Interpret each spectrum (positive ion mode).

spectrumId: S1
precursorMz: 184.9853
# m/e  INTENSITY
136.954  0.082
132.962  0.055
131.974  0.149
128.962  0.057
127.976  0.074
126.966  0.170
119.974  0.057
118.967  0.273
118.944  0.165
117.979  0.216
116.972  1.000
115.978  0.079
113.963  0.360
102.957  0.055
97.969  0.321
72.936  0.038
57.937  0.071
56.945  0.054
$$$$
Reads as inorganic or metal-containing ion. Retention time: 13.3 min.

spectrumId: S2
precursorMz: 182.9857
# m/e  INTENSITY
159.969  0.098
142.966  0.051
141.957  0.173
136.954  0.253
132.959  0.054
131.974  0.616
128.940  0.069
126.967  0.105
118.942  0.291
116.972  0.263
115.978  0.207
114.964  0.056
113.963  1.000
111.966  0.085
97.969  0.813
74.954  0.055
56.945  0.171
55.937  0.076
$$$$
Reads as inorganic or metal-containing ion. Retention time: 13.6 min.

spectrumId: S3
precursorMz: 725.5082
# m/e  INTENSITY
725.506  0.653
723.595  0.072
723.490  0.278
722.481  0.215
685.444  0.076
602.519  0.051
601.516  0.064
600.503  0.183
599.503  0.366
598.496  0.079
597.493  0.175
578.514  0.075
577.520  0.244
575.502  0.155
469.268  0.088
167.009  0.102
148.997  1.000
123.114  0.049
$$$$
C39H75NaO8P+; most likely C39H75O8P as [M+Na]+. No structure assigned. Likely class: Glycerophospholipids. Retention time: 13.0 min.
Possible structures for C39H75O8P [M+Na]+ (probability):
1-palmitoyl-2-oleoyl-glycero-3-phosphoethanol, CCCCCCCCC=CCCCCCCCC(=O)OC(COC(=O)CCCCCCCCCCCCCCC)COP(=O)(O)OCC 30%
CCCCCCCCC=CCCCCCCCC(=O)OCC(COP(=O)(O)OCC)OC(=O)CCCCCCCCCCCCCCC 11%
other 59%

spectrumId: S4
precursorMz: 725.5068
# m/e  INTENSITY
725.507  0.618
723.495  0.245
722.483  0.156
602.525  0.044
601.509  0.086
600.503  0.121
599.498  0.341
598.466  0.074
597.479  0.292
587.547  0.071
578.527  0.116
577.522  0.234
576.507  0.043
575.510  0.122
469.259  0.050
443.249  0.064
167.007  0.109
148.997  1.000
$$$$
Fragment formulas: 599.498 C37H68NaO4+, 148.997 C2H7NaO4P+. C39H75NaO8P+; most likely C39H75O8P as [M+Na]+. No structure assigned. Likely class: Glycerophospholipids. Retention time: 13.1 min.
Possible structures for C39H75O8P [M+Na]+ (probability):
1-palmitoyl-2-oleoyl-glycero-3-phosphoethanol, CCCCCCCCC=CCCCCCCCC(=O)OC(COC(=O)CCCCCCCCCCCCCCC)COP(=O)(O)OCC 30%
CCCCCCCCC=CCCCCCCCC(=O)OCC(COP(=O)(O)OCC)OC(=O)CCCCCCCCCCCCCCC 11%
other 59%

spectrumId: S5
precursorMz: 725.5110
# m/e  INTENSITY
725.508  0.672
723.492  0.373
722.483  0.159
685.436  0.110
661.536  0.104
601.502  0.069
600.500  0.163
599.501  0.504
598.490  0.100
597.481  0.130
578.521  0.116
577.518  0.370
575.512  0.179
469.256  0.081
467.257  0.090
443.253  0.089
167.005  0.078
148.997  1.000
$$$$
C39H75NaO8P+; most likely C39H75O8P as [M+Na]+. No structure assigned. Likely class: Glycerophospholipids. Retention time: 12.4 min.
Possible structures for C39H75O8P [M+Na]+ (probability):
1-palmitoyl-2-oleoyl-glycero-3-phosphoethanol, CCCCCCCCC=CCCCCCCCC(=O)OC(COC(=O)CCCCCCCCCCCCCCC)COP(=O)(O)OCC 30%
CCCCCCCCC=CCCCCCCCC(=O)OCC(COP(=O)(O)OCC)OC(=O)CCCCCCCCCCCCCCC 11%
other 59%

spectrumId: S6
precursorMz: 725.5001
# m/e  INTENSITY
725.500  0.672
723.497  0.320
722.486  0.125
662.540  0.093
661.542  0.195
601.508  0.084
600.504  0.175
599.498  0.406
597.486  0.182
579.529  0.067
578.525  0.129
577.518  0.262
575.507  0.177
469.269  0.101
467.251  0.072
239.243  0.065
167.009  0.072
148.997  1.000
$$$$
Tentative composition C39H73NaO8P+. What was isolated is the M+2 isotope of that ion. Retention time: 12.5 min.

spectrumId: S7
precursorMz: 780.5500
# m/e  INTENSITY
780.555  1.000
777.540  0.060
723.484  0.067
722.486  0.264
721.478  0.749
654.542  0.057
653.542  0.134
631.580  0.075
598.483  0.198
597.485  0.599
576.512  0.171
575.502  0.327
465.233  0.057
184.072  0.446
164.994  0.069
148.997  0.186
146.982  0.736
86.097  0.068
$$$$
Mass differences fit C3H9N to 721.478. A weak lead: PC 34:2, C42H80NO8P, [M+Na]+. Retention time: 13.0 min.

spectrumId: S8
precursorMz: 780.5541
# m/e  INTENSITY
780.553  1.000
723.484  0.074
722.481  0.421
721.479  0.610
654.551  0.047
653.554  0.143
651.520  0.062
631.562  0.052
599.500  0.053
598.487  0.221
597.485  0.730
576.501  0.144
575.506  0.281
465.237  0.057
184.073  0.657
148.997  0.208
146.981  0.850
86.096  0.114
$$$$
Mass differences fit C3H9N to 721.479. A weak lead: PC 34:2, C42H80NO8P, [M+Na]+. Retention time: 13.1 min.

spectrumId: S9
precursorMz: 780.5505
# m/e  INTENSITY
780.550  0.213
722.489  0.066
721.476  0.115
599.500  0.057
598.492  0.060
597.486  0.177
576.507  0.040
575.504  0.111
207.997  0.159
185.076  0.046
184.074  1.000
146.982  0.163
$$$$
Mass differences fit C3H9N to 721.476. Fragments: 721.476 C39H71NaO8P+, 207.997 C3H8NNaO6P+, 146.982 C2H5NaO4P+. Tentative composition C42H80NNaO8P+. Likely class: Glycerophospholipids. Retention time: 13.2 min.

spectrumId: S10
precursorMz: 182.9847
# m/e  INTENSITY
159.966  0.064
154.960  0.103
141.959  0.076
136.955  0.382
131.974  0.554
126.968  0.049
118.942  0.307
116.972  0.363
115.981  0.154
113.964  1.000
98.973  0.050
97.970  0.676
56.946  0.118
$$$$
Reads as inorganic or metal-containing ion. Retention time: 13.6 min.

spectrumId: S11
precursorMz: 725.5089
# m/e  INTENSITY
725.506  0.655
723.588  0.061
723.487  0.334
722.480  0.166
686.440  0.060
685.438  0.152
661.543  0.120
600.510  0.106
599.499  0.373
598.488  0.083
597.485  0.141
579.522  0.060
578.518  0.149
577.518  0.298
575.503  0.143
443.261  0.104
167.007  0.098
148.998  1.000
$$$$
C39H75NaO8P+; most likely C39H75O8P as [M+Na]+. No structure assigned. Likely class: Glycerophospholipids. Retention time: 12.3 min.
Possible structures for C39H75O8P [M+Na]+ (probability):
1-palmitoyl-2-oleoyl-glycero-3-phosphoethanol, CCCCCCCCC=CCCCCCCCC(=O)OC(COC(=O)CCCCCCCCCCCCCCC)COP(=O)(O)OCC 30%
CCCCCCCCC=CCCCCCCCC(=O)OCC(COP(=O)(O)OCC)OC(=O)CCCCCCCCCCCCCCC 11%
other 59%

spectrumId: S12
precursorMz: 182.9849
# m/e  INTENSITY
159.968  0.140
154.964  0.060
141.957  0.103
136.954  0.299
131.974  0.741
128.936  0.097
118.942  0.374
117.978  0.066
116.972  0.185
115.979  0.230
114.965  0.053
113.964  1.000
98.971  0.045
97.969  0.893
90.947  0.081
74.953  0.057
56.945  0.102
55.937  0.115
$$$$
Reads as inorganic or metal-containing ion. Retention time: 13.4 min.

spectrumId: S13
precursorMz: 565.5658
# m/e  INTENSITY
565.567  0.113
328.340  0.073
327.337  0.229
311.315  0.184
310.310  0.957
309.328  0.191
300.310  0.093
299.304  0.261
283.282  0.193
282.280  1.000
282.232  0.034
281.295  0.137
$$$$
Main product ions: 310.310 C20H40NO+, 299.304 C18H39N2O+, 282.280 C18H36NO+. Tentatively N-[2-(hexadecanoylamino)ethyl]octadecanamide, CCCCCCCCCCCCCCCCCC(=O)NCCNC(=O)CCCCCCCCCCCCCCC or a related isomer (C36H72N2O2, [M+H]+). Likely class: Fatty Acyls. Retention time: 13.1 min.
Possible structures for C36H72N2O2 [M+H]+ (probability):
N-[2-(hexadecanoylamino)ethyl]octadecanamide, CCCCCCCCCCCCCCCCCC(=O)NCCNC(=O)CCCCCCCCCCCCCCC 58%
other 42%

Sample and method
Source given for the study: food metagenome
Mass spectrometer: maXis
Preparation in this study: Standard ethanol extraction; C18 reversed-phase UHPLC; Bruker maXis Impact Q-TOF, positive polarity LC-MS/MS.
Extract: ethanol
Material: cherry
Treatment: cooked
Method: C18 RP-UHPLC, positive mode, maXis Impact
Title: GFOP - Food - Plate12 fruit vegetable
Keywords: Global FoodOmics, food, fruit, vegetable, GFOP, metabolome
